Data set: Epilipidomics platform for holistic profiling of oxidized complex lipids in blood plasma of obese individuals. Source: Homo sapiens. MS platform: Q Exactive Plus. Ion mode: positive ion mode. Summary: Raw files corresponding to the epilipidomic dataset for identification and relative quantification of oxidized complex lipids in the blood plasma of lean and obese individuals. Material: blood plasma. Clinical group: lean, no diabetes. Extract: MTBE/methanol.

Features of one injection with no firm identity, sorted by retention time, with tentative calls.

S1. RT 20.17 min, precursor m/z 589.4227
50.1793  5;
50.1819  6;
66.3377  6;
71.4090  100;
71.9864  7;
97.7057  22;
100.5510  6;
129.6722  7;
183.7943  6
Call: Tentative composition C32H62O7P+. A better scan would help confirm this. Much of the strong signal is not assigned to this ion.

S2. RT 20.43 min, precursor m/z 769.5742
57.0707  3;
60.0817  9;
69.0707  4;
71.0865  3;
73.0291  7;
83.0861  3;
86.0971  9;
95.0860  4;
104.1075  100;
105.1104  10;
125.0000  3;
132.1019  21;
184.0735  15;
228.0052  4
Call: Fragments with one fitting formula: 104.1075 C5H14NO+, 86.0971 C5H12N+, 73.0291 C3H5O2+.

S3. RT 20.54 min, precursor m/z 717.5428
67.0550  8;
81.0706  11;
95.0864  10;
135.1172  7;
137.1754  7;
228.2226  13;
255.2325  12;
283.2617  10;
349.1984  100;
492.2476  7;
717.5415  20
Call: Tentative composition C45H74NaO5+.

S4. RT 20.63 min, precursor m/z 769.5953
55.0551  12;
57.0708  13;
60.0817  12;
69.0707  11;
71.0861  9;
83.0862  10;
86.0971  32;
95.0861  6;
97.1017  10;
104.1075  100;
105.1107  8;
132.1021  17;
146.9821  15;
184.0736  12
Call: Fragments with one fitting formula: 132.1021 C6H14NO2+, 104.1075 C5H14NO+, 97.1017 C7H13+, 95.0861 C7H11+, 86.0971 C5H12N+, 83.0862 C6H11+, 71.0861 C5H11+.

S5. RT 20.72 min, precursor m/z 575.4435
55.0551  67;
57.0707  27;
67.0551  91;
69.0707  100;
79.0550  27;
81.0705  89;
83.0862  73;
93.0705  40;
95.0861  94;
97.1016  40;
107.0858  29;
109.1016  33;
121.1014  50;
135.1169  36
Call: Fragments with one fitting formula: 135.1169 C10H15+, 121.1014 C9H13+, 109.1016 C8H13+, 107.0858 C8H11+, 97.1016 C7H13+, 95.0861 C7H11+, 93.0705 C7H9+, 83.0862 C6H11+, 81.0705 C6H9+, 79.0550 C6H7+.

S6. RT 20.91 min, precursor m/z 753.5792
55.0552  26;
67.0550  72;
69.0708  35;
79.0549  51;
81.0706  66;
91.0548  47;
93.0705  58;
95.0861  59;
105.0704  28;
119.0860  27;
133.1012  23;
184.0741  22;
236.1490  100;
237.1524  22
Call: Fragments with one fitting formula: 119.0860 C9H11+, 105.0704 C8H9+, 95.0861 C7H11+, 93.0705 C7H9+, 91.0548 C7H7+, 81.0706 C6H9+, 79.0549 C6H7+.

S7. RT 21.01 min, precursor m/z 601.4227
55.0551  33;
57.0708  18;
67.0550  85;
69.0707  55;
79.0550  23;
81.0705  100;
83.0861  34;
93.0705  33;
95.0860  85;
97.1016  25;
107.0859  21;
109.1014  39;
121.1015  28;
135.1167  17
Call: Fragments with one fitting formula: 121.1015 C9H13+, 109.1014 C8H13+, 107.0859 C8H11+, 97.1016 C7H13+, 95.0860 C7H11+, 93.0705 C7H9+, 83.0861 C6H11+, 81.0705 C6H9+, 79.0550 C6H7+.

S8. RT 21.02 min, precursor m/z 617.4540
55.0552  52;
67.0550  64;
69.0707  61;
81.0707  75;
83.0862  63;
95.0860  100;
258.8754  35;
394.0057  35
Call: A weak lead: PA 31:0, C34H67O8P, [M+H-H2O]+. A better scan would help confirm this.
Peaks:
- 55.0552 C4H7+
- 67.0550 C5H7+
- 69.0707 C5H9+
- 81.0707 C6H9+
- 83.0862 C6H11+
- 95.0860 C7H11+

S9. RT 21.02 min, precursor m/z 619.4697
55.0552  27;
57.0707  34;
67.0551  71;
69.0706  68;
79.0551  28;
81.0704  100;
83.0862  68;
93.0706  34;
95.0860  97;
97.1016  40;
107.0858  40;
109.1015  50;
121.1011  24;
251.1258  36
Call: A weak lead: PA O-31:1, C34H67O7P, [M+H]+. A better scan would help confirm this.
Peaks:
- 55.0552 C4H7+
- 57.0707 C4H9+
- 67.0551 C5H7+
- 69.0706 C5H9+
- 79.0551 C6H7+
- 81.0704 C6H9+
- 83.0862 C6H11+
- 93.0706 C7H9+
- 95.0860 C7H11+
- 97.1016 C7H13+
- 107.0858 C8H11+
- 109.1015 C8H13+
- 121.1011 C9H13+

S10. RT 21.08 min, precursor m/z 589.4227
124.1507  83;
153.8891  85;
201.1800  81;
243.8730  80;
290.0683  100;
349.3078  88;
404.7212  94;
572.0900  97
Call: Tentative composition C32H62O7P+. A better scan would help confirm this.

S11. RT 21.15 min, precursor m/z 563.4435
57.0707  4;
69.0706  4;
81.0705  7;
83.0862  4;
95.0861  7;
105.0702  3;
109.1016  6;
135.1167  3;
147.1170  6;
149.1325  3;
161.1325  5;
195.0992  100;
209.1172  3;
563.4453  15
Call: Tentative composition C36H60NaO3+. Likely class: Steroids and steroid derivatives.
Peaks:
- 81.0705 C6H9+
- 83.0862 C6H11+
- 95.0861 C7H11+
- 109.1016 C8H13+
- 147.1170 C11H15+
- 161.1325 C12H17+
- 195.0992 C9H16NaO3+
- 563.4453 C36H60NaO3+ (precursor)
Candidates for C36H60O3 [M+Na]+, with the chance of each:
- CC(C)CCCC(C)C1CCC2C3CC=C4CC(OC(=O)CCCCCCCC=O)CCC4(C)C3CCC12C, p=0.34
- CC(=O)CCCCCCC(=O)OC1CCC2(C)C(=CCC3C2CCC2(C)C(C(C)CCCC(C)C)CCC32)C1, p=0.07
- other, p=0.59

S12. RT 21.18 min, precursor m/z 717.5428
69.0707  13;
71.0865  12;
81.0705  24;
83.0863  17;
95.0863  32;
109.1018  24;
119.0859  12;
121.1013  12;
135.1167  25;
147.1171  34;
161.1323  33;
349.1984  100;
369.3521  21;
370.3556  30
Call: Fragments with one fitting formula: 147.1171 C11H15+, 121.1013 C9H13+, 119.0859 C9H11+, 109.1018 C8H13+, 95.0863 C7H11+, 83.0863 C6H11+, 81.0705 C6H9+.

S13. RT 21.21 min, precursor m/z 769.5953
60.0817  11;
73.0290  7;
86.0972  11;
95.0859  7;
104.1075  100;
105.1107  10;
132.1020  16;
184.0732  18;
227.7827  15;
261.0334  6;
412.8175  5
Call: Fragments with one fitting formula: 132.1020 C6H14NO2+, 104.1075 C5H14NO+, 95.0859 C7H11+, 86.0972 C5H12N+, 73.0290 C3H5O2+.

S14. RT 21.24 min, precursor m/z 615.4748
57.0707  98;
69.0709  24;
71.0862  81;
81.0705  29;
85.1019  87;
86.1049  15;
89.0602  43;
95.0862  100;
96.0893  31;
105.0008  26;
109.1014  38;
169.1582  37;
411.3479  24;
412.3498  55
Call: Fragments with one fitting formula: 109.1014 C8H13+, 95.0862 C7H11+, 89.0602 C4H9O2+, 85.1019 C6H13+, 81.0705 C6H9+, 71.0862 C5H11+.

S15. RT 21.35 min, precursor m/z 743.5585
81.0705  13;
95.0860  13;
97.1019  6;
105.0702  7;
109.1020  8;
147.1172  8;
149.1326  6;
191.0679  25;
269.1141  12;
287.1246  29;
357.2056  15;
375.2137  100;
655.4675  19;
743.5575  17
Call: Tentative composition C47H76NaO5+.

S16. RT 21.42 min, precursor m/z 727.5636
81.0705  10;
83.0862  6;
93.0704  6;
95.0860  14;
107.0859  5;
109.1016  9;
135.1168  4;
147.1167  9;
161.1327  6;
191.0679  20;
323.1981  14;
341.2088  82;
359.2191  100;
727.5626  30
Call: Tentative composition C47H76NaO4+.

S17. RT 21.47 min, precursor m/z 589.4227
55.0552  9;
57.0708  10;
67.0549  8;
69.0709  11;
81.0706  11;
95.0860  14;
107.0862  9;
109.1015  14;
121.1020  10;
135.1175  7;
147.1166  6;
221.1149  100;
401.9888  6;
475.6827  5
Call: Tentative composition C32H62O7P+. A better scan would help confirm this.

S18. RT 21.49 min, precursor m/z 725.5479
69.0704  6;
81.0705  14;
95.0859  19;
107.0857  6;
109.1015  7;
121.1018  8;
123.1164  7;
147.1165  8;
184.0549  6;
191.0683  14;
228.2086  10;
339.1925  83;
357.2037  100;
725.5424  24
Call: Fragments with one fitting formula: 121.1018 C9H13+, 109.1015 C8H13+, 107.0857 C8H11+, 95.0859 C7H11+, 81.0705 C6H9+, 69.0704 C5H9+.

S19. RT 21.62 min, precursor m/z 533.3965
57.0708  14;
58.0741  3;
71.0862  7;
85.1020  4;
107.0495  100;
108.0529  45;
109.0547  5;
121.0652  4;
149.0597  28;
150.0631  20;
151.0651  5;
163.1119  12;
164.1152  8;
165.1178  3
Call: Fragments with one fitting formula: 107.0495 C7H7O+, 71.0862 C5H11+.

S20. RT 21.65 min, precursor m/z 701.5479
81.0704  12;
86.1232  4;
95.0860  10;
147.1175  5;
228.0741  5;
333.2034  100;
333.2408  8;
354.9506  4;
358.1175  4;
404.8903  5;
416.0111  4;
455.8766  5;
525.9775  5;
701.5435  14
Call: Tentative composition C45H74NaO4+.

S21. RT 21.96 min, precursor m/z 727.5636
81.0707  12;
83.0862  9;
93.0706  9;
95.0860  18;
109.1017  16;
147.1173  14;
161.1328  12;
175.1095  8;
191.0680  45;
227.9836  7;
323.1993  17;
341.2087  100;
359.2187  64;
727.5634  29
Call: Tentative composition C47H76NaO4+.

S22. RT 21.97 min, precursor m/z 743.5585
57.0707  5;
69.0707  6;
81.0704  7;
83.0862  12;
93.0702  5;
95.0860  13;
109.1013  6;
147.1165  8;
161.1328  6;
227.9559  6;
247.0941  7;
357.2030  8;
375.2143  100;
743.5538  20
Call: Fragments with one fitting formula: 161.1328 C12H17+, 109.1013 C8H13+, 95.0860 C7H11+, 93.0702 C7H9+, 83.0862 C6H11+, 81.0704 C6H9+.

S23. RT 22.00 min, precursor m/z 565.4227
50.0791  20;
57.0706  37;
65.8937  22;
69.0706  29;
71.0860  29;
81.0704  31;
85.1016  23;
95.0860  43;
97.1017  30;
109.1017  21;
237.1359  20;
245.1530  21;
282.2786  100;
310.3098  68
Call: Fragments with one fitting formula: 109.1017 C8H13+, 97.1017 C7H13+, 95.0860 C7H11+, 85.1016 C6H13+, 81.0704 C6H9+, 71.0860 C5H11+, 69.0706 C5H9+.

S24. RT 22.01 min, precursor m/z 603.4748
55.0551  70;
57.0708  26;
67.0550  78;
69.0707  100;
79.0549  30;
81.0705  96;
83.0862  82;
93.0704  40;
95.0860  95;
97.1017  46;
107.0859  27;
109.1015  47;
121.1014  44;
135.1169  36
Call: Fragments with one fitting formula: 121.1014 C9H13+, 109.1015 C8H13+, 107.0859 C8H11+, 97.1017 C7H13+, 95.0860 C7H11+, 93.0704 C7H9+, 83.0862 C6H11+, 81.0705 C6H9+, 79.0549 C6H7+.

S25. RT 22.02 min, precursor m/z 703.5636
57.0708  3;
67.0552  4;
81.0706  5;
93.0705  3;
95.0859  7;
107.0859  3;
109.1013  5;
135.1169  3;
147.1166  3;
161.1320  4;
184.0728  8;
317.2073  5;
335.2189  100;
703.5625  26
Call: Tentative composition C45H76NaO4+.

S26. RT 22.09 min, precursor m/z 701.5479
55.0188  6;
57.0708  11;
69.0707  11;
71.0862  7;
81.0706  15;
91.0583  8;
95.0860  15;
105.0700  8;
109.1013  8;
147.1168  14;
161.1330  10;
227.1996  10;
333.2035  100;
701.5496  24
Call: Tentative composition C45H74NaO4+.

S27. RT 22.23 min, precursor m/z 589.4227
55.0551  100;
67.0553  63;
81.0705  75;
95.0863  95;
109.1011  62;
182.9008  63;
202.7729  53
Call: Probably PA 29:0, C32H63O8P, as [M+H-H2O]+. A better scan would help confirm this.
Peaks:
- 55.0551 C4H7+
- 67.0553 C5H7+
- 81.0705 C6H9+
- 95.0863 C7H11+
- 109.1011 C8H13+

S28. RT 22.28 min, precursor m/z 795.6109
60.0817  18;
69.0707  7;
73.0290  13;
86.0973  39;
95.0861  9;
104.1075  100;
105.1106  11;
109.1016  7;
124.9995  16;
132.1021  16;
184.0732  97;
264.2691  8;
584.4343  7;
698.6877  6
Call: Fragments with one fitting formula: 132.1021 C6H14NO2+, 109.1016 C8H13+, 104.1075 C5H14NO+, 95.0861 C7H11+, 73.0290 C3H5O2+.

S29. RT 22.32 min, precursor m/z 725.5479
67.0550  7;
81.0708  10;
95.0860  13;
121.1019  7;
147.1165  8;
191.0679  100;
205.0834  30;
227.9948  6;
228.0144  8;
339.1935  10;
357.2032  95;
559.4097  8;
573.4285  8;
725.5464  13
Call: Fragments with one fitting formula: 121.1019 C9H13+, 95.0860 C7H11+, 67.0550 C5H7+.
